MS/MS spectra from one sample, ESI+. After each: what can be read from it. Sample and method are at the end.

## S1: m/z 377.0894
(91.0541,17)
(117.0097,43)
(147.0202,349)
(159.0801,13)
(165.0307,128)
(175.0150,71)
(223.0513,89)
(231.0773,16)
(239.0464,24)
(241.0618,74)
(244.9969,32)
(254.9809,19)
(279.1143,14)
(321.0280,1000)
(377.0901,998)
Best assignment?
Reads as metal adduct ion. It comes off at 1212 s.

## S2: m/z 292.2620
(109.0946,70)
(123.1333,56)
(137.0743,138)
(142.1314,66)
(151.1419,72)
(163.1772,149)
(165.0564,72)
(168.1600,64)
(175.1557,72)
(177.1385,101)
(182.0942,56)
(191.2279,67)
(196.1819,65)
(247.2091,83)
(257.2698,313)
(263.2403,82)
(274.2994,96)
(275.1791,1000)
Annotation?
Best ion formula, uncertain: C19H34NO+. Much of the strong signal is not assigned to this ion. It comes off at 1224 s.

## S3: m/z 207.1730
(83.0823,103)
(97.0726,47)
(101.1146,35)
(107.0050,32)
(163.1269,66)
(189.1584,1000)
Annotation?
The ion is C14H23O+. A better scan would help confirm this. It comes off at 1253 s.

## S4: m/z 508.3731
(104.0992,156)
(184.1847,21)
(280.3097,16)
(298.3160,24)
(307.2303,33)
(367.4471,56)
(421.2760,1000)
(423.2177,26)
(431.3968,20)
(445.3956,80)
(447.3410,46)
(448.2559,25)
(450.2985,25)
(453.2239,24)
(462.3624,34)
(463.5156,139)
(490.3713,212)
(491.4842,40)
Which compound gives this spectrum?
Best ion formula, uncertain: C26H55NO6P+. Much of the strong signal is not assigned to this ion. It comes off at 1275 s.

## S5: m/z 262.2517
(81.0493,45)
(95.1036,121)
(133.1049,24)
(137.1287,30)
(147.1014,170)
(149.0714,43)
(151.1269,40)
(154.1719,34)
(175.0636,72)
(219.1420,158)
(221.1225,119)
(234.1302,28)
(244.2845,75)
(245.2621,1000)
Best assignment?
Best ion formula, uncertain: C18H32N+. This ion alone may not settle the call. Much of the strong signal is not assigned to this ion. It comes off at 1255 s.

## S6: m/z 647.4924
(165.1117,31)
(184.0727,28)
(194.1144,173) <C9H17NNaO2+>
(206.1144,135) <C10H17NNaO2+>
(220.1301,130) <C11H19NNaO2+>
(224.1246,78) <C10H19NNaO3+>
(236.1248,39)
(248.1249,36)
(250.1407,61) <C12H21NNaO3+>
(280.1510,1000) <C13H23NNaO4+>
(318.2395,143) <C18H33NNaO2+>
(320.2555,39)
(334.2342,111) <C18H33NNaO3+>
(336.2506,28)
(350.2291,141) <C18H33NNaO4+>
(352.2445,44) <C18H35NNaO4+>
(479.3445,28)
(647.4956,502) <C36H68N2NaO6+ precursor>
What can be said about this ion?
Best ion formula, uncertain: C36H68N2NaO6+. A better scan would help confirm this. It comes off at 1256 s.

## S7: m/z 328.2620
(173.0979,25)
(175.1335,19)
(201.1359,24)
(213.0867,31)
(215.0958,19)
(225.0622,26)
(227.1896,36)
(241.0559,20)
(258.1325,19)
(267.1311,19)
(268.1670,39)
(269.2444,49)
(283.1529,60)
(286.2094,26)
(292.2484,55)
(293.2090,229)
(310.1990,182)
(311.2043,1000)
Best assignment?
Best ion formula, uncertain: C22H34NO+. A better scan would help confirm this. Much of the strong signal is not assigned to this ion. It comes off at 1218 s.

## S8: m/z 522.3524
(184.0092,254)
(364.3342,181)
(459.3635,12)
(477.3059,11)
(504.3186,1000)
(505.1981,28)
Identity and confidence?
The ion is C26H53NO7P+. Class: Glycerophospholipids. A better scan would help confirm this. It comes off at 1196 s.

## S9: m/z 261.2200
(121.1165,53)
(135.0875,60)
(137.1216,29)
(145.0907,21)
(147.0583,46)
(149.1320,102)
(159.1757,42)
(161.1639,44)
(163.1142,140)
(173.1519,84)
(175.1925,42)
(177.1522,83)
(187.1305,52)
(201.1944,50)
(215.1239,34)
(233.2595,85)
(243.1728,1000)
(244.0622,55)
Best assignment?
The ion is C18H29O+. A better scan would help confirm this. Much of the strong signal is not assigned to this ion. It comes off at 1194 s.

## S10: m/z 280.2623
(95.0853,119) <C7H11+>
(97.1009,68) <C7H13+>
(109.1008,119) <C8H13+>
(114.0910,62) <C6H12NO+>
(121.1008,63) <C9H13+>
(123.1164,90) <C9H15+>
(128.1066,69) <C7H14NO+>
(135.1162,64) <C10H15+>
(147.1163,65) <C11H15+>
(149.1320,86) <C11H17+>
(161.1318,71)
(163.1474,65) <C12H19+>
(165.1631,70) <C12H21+>
(175.1474,64)
(179.1788,65) <C13H23+>
(245.2256,490) <C18H29+ (H2O + NH3 lost)>
(263.2363,653) <C18H31O+ (NH3 lost)>
(280.2626,1000) <C18H34NO+ precursor>
Which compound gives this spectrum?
Ion C18H34NO+, likely [M+H]+ of C18H33NO; structure open. It comes off at 1222 s.

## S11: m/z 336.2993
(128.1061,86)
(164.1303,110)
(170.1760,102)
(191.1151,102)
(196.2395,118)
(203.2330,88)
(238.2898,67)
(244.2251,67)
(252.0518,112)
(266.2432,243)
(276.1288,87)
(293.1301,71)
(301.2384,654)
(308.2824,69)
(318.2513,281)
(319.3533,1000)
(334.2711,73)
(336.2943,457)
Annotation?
Best ion formula, uncertain: C20H38N3O+. A better scan would help confirm this. Much of the strong signal is not assigned to this ion. It comes off at 1236 s.

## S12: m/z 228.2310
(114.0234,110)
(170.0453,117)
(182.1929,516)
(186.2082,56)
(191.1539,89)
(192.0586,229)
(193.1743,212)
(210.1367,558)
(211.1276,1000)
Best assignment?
Best ion formula, uncertain: C14H30NO+. Much of the strong signal is not assigned to this ion. It comes off at 1195 s.

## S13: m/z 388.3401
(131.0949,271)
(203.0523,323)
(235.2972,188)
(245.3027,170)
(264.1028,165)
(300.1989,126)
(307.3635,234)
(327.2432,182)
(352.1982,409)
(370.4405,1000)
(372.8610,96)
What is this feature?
The ion is C22H46NO4+. A better scan would help confirm this. It comes off at 1203 s.

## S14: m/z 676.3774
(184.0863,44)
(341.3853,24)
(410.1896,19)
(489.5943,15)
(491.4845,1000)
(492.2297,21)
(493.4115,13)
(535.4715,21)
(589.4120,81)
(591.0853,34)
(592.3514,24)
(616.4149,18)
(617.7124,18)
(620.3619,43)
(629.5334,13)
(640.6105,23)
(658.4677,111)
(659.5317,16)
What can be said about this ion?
Best ion formula, uncertain: C33H59NO11P+. A better scan would help confirm this. Much of the strong signal is not assigned to this ion. It comes off at 1284 s.

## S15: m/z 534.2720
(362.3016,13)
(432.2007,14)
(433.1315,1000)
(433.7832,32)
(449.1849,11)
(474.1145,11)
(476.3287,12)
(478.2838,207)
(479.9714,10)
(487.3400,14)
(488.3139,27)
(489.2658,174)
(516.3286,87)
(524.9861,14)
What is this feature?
Best ion formula, uncertain: C34H36N3O3+. A better scan would help confirm this. Much of the strong signal is not assigned to this ion. It comes off at 1201 s.

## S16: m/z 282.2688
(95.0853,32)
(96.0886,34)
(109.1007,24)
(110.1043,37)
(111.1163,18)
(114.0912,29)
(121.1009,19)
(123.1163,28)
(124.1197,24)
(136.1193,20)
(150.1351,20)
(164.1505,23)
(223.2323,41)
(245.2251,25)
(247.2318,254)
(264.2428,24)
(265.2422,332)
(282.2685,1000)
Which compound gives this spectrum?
Losses from the precursor: NH3 to 265.2422, H2O + NH3 to 247.2318. It comes off at 1245 s.

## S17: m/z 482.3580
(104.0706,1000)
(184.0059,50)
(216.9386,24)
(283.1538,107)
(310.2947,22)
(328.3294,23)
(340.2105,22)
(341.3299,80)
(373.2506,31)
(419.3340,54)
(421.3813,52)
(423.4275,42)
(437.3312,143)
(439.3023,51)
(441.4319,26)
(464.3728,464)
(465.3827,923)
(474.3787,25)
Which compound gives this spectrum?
The ion is C24H53NO6P+. A better scan would help confirm this. It comes off at 1227 s.

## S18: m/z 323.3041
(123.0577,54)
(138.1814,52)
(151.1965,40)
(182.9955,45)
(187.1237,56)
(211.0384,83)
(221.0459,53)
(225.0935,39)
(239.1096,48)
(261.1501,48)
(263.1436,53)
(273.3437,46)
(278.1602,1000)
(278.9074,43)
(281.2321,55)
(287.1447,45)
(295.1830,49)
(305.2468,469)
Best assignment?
Best ion formula, uncertain: C20H39N2O+. A better scan would help confirm this. Much of the strong signal is not assigned to this ion. It comes off at 1231 s.

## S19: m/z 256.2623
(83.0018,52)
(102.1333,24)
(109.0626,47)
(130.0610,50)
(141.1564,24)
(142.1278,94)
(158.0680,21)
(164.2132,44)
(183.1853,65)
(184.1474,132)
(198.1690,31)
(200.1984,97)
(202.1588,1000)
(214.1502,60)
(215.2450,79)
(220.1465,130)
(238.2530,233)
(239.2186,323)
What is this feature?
Best ion formula, uncertain: C16H34NO+. It comes off at 1228 s.

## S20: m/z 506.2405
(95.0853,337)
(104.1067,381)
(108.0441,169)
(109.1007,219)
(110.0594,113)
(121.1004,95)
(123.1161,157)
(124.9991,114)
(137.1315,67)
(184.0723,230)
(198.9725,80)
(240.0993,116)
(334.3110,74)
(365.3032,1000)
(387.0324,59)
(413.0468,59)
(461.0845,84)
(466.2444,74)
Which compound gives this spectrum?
Fragments with one fitting formula: 137.1315 C10H17+, 123.1161 C9H15+, 121.1004 C9H13+, 109.1007 C8H13+, 108.0441 C6H6NO+, 104.1067 C5H14NO+, 95.0853 C7H11+. It comes off at 1211 s.

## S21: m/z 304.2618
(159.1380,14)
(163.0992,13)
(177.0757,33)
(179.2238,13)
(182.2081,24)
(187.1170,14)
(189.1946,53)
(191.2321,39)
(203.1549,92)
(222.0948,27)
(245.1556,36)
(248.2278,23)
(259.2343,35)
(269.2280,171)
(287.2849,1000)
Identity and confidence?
The ion is C20H34NO+. A better scan would help confirm this. Much of the strong signal is not assigned to this ion. It comes off at 1242 s.

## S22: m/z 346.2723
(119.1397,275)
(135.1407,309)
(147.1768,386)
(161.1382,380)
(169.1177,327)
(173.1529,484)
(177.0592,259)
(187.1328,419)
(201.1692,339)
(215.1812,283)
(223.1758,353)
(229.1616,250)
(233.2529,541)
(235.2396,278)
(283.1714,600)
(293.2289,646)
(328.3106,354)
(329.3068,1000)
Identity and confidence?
Best ion formula, uncertain: C22H36NO2+. Much of the strong signal is not assigned to this ion. It comes off at 1230 s.

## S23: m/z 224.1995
(95.0853,89) <C7H11+>
(97.1009,30) <C7H13+>
(100.0755,28) <C5H10NO+>
(107.0852,31) <C8H11+>
(109.1009,137) <C8H13+>
(111.0801,29) <C7H11O+>
(114.0910,58) <C6H12NO+>
(123.1164,92) <C9H15+>
(125.0957,30) <C8H13O+ (C6H13N lost)>
(128.1066,76) <C7H14NO+ (C7H12 lost)>
(133.1008,60)
(142.1221,48) <C8H16NO+ (C6H10 lost)>
(147.1163,42) <C11H15+ (C3H11NO lost)>
(165.1631,58) <C12H21+ (C2H5NO lost)>
(189.1630,496) <C14H21+ (H2O + NH3 lost)>
(207.0566,46)
(207.1736,468) <C14H23O+ (NH3 lost)>
(224.2000,1000) <C14H26NO+ precursor>
Best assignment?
Tentatively the lipid FA 14:2 amide (C14H25NO, [M+H]+). It comes off at 1249 s.

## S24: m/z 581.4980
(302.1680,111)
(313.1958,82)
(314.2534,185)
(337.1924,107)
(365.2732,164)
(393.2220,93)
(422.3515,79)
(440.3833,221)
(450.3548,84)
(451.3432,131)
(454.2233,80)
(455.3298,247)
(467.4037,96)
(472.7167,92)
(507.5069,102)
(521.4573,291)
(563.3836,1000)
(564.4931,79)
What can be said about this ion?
Best ion formula, uncertain: C36H66N2NaO2+. This ion alone may not settle the call. It comes off at 1246 s.

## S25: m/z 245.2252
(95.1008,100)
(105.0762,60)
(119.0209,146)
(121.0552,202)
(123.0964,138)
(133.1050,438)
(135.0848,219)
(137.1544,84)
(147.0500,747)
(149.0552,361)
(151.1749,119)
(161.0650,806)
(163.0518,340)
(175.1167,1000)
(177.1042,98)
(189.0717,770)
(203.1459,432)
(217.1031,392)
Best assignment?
The ion is C18H29+. A better scan would help confirm this. Much of the strong signal is not assigned to this ion. It comes off at 1241 s.

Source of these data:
Organism or sample type: Mus musculus
MS platform: LTQ Orbitrap Velos
Study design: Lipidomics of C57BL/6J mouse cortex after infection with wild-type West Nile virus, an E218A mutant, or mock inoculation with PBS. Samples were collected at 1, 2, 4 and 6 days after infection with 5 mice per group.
Extract: MPLEx chloroform/methanol, lipid phase
Time: 2 days
Method: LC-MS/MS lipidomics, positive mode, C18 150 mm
Material: brain cortex
Treatment: West Nile virus E218A mutant
Strain: C57BL/6J
Data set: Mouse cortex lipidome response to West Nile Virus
Tags: omics, lipidomics, WNV
